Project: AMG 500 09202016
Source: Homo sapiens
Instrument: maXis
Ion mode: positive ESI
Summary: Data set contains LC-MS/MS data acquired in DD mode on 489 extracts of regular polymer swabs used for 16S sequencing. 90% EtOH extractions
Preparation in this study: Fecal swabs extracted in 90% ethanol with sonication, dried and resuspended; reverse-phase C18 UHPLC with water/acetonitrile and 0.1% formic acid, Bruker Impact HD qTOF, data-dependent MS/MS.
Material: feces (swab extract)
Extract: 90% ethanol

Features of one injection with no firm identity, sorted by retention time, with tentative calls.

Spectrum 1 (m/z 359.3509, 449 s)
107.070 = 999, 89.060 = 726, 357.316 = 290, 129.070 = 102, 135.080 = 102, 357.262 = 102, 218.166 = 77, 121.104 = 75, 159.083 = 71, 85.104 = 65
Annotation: Best ion formula, uncertain: C22H47O3+. A better scan would help confirm this.
Annotated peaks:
107.070: C4H11O3+
Structure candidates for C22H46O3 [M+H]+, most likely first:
0.11 2-(2-octadecoxyethoxy)ethanol, CCCCCCCCCCCCCCCCCCOCCOCCO
0.10 2-methoxy-3-octadecoxypropan-1-ol, CCCCCCCCCCCCCCCCCCOCC(CO)OC
0.06 2-[2-(16-methylheptadecoxy)ethoxy]ethanol, CC(C)CCCCCCCCCCCCCCCOCCOCCO
0.06 1-methoxy-3-octadecoxypropan-2-ol, CCCCCCCCCCCCCCCCCCOCC(O)COC
0.67 something else

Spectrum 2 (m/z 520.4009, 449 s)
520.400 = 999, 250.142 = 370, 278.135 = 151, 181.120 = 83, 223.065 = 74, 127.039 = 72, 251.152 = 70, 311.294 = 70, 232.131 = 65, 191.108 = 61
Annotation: Best ion formula, uncertain: C28H58NO5S+. A better scan would help confirm this.

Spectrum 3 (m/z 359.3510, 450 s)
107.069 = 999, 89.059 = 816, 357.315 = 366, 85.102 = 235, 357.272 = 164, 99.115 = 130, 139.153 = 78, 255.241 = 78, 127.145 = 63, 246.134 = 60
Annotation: Best ion formula, uncertain: C22H47O3+. A better scan would help confirm this.
Annotated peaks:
107.069: C4H11O3+
85.102: C6H13+
Structure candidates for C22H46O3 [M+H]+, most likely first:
0.11 2-(2-octadecoxyethoxy)ethanol, CCCCCCCCCCCCCCCCCCOCCOCCO
0.10 2-methoxy-3-octadecoxypropan-1-ol, CCCCCCCCCCCCCCCCCCOCC(CO)OC
0.06 2-[2-(16-methylheptadecoxy)ethoxy]ethanol, CC(C)CCCCCCCCCCCCCCCOCCOCCO
0.06 1-methoxy-3-octadecoxypropan-2-ol, CCCCCCCCCCCCCCCCCCOCC(O)COC
0.67 something else

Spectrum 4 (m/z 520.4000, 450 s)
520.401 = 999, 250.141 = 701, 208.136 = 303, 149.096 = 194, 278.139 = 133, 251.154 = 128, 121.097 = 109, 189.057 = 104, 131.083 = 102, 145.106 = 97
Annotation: Low-mass fragments fit 149.096 C10H13O+, 121.097 C4H13N2O2+.

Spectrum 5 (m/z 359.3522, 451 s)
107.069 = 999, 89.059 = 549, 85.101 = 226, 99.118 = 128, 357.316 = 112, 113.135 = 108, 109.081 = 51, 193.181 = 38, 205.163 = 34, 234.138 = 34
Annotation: Best ion formula, uncertain: C22H47O3+. A better scan would help confirm this.
Annotated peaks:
107.069: C4H11O3+
85.101: C6H13+
Structure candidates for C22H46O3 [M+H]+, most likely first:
0.11 2-(2-octadecoxyethoxy)ethanol, CCCCCCCCCCCCCCCCCCOCCOCCO
0.10 2-methoxy-3-octadecoxypropan-1-ol, CCCCCCCCCCCCCCCCCCOCC(CO)OC
0.06 2-[2-(16-methylheptadecoxy)ethoxy]ethanol, CC(C)CCCCCCCCCCCCCCCOCCOCCO
0.06 1-methoxy-3-octadecoxypropan-2-ol, CCCCCCCCCCCCCCCCCCOCC(O)COC
0.67 something else

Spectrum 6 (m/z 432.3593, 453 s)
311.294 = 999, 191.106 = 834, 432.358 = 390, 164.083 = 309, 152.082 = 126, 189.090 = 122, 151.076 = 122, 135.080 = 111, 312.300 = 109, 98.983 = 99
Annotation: Low-mass fragments fit 135.080 C9H11O+. Candidate ion formulas, none certain: C24H51NO3P+ (61% of fragment height).

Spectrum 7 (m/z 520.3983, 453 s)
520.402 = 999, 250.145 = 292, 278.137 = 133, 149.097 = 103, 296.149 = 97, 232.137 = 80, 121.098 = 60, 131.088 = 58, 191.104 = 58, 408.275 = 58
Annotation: Not annotated.

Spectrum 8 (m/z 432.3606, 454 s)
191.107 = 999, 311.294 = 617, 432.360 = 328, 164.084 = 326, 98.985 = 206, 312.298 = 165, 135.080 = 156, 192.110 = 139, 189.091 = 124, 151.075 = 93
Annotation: Low-mass fragments fit 151.075 C9H11O2+, 135.080 C9H11O+.

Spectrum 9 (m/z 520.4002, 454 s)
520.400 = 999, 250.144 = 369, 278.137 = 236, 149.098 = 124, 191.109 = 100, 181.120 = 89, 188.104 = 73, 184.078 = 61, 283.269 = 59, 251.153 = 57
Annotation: No annotation.

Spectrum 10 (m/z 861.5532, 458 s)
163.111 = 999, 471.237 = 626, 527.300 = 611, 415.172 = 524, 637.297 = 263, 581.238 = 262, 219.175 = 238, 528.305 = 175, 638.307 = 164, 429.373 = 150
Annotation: Low-mass fragments fit 163.111 C11H15O+.

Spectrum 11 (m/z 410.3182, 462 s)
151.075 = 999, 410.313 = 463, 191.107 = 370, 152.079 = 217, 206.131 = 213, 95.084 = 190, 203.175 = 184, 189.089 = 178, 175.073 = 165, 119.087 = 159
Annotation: Low-mass fragments fit 151.075 C9H11O2+.

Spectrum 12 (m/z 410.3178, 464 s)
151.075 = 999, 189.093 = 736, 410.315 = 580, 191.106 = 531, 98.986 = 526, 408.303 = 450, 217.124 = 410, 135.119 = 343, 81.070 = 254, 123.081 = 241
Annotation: Not annotated.

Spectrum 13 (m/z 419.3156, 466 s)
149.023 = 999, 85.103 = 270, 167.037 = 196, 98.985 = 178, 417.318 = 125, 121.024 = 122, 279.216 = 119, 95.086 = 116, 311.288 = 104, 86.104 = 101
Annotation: Likely formula C26H42O4 ([M+H]+, ion C26H43O4+).

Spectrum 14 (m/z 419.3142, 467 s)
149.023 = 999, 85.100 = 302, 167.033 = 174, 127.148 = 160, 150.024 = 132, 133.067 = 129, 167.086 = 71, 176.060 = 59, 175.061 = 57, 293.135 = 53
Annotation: Likely formula C26H42O4 ([M+H]+, ion C26H43O4+). Likely class: Benzene and substituted derivatives. A better scan would help confirm this.
Annotated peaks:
167.086: C13H11+
167.033: C8H7O4+
149.023: C8H5O3+
127.148: C9H19+
85.100: C6H13+
Structure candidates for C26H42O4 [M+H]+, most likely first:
0.26 Diisononyl phthalate, CC(C)CCCCCCOC(=O)c1ccccc1C(=O)OCCCCCCC(C)C
0.05 Octyl decyl phthalate, CCCCCCCCCCOC(=O)c1ccccc1C(=O)OCCCCCCCC
0.04 Dinonyl phthalate, CCCCCCCCCOC(=O)c1ccccc1C(=O)OCCCCCCCCC
0.65 something else

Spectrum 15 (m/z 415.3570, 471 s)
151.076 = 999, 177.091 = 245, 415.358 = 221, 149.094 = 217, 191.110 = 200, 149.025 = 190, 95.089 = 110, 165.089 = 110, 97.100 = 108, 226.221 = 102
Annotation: Best ion formula, uncertain: C28H47O2+. A better scan would help confirm this.
Annotated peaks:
415.358: C28H47O2+ precursor
177.091: C11H13O2+
151.076: C9H11O2+
Structure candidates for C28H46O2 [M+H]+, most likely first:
0.11 dehydro-gamma-tocopherol, Cc1c(O)cc2c(c1C)OC(C)(CCCC(C)CCCC(C)CCCC(C)C)C=C2
0.06 CC(=CCCC1(C)CCc2cc(O)c(C)c(C)c2O1)CCCC(C)CCCC(C)C
0.05 CC(=CCC1=C(C)C(=O)C(C)=CC1=O)CCCC(C)CCCC(C)CCCC(C)C
0.04 CC(=CCCC1(C)CCc2c(C)c(O)cc(C)c2O1)CCCC(C)CCCC(C)C
0.04 CC(C)=CCCC(C)CCCC(C)CCCC1(C)CCc2cc(O)c(C)c(C)c2O1
0.70 something else
